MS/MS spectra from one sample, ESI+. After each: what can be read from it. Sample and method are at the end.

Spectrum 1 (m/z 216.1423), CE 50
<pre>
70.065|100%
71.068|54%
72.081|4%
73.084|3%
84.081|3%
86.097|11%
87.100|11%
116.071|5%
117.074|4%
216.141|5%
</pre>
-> [M+H]+ of C10H18N2O3; probably H-Pro-Val-OH, CC(C)C(NC(=O)C1CCCN1)C(=O)O or a near isomer. The selected precursor is its M+1 isotope peak. (p = 0.73). RT = 7.3 min

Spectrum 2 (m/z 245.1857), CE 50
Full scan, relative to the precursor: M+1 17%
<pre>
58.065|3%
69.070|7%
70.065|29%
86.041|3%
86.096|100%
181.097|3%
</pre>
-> Tentatively H-Leu-Ile-OH, CCC(C)C(NC(=O)C(N)CC(C)C)C(=O)O or a related isomer (C12H24N2O3, [M+H]+). (p = 0.58). RT = 7.3 min.
Assigned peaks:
- 69.070: C5H9+ (loss of C7H16N2O3)
- 70.065: C4H8N+ (loss of C8H17NO3)
- 86.096: C5H12N+ (loss of C7H13NO3)

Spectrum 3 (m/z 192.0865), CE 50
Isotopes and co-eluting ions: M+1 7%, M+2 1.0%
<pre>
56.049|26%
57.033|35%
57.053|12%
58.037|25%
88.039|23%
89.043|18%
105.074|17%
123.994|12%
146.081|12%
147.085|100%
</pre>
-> Likely formula C7H13NO5 ([M+H]+, ion C7H14NO5+). Much of the strong signal is not assigned to this ion. RT = 7.3 min

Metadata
Organism: Escherichia coli
MS platform: Thermo Orbitrap Exploris 240
Material: culture supernatant
Time: 2 h
Dose: 4x MIC
Strain: clinical isolate
Study: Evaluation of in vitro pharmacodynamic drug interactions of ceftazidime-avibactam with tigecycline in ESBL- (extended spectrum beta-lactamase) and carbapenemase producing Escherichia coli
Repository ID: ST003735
